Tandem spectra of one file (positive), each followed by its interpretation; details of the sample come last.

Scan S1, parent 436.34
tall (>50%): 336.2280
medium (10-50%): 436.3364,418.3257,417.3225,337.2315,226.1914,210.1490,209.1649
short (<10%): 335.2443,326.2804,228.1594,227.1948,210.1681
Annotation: Unknown. tR 72.4 min.

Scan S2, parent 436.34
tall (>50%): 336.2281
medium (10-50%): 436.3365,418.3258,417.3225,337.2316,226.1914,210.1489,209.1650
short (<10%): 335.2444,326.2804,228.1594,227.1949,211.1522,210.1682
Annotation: No annotation. tR 73.0 min.

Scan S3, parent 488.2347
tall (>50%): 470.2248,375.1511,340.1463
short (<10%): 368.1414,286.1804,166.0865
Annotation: No confident match or formula. tR 75.1 min.

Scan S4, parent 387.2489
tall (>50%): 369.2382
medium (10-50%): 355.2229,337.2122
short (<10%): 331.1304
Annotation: No confident match or formula. tR 73.4 min.

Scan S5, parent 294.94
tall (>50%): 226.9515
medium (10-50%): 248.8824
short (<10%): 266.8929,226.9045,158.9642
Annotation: Reads as inorganic or metal-containing ion. (p = 0.80). tR 78.5 min.

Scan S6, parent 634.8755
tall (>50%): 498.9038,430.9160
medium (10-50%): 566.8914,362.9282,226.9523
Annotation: Reads as inorganic or metal-containing ion. (p = 0.80). tR 78.1 min.

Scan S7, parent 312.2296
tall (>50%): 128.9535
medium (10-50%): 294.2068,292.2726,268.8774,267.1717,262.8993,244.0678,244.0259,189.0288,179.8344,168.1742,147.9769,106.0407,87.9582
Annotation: No annotation. tR 77.2 min.

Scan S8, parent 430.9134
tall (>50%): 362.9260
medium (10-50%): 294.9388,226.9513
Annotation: Reads as inorganic or metal-containing ion. (p = 0.80). tR 77.2 min.

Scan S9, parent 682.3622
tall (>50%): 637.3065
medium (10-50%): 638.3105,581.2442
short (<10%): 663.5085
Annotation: No annotation. tR 78.6 min.

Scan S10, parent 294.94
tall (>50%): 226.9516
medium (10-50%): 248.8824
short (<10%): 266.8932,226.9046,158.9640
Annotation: Reads as inorganic or metal-containing ion. (p = 0.80). tR 77.9 min.

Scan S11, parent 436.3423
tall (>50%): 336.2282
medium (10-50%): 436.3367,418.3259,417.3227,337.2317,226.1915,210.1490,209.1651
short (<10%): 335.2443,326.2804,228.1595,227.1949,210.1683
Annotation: Unknown. tR 74.7 min.

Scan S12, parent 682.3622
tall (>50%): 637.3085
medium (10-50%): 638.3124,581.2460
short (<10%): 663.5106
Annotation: No annotation. tR 77.4 min.

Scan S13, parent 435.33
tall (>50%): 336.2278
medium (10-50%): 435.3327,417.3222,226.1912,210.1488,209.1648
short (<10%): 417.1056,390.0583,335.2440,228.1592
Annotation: Unassigned. tR 80.3 min.

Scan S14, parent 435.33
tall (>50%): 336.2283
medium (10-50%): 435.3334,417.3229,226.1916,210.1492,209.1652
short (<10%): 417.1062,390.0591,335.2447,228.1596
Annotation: No confident match or formula. tR 78.7 min.

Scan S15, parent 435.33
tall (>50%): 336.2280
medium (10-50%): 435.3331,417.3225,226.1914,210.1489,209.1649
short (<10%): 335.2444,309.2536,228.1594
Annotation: Unassigned. tR 74.5 min.

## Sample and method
Source given for the study: environmental samples
Mass spectrometer: LTQ Orbitrap Velos Pro
Study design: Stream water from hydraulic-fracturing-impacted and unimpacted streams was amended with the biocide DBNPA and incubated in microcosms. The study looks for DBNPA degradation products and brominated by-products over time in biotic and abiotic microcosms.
This injection: time: day 7; material: stream water; health: hydraulic fracturing unimpacted; treatment: DBNPA biocide; microcosm type: abiotic; setting: East Elk stream
Data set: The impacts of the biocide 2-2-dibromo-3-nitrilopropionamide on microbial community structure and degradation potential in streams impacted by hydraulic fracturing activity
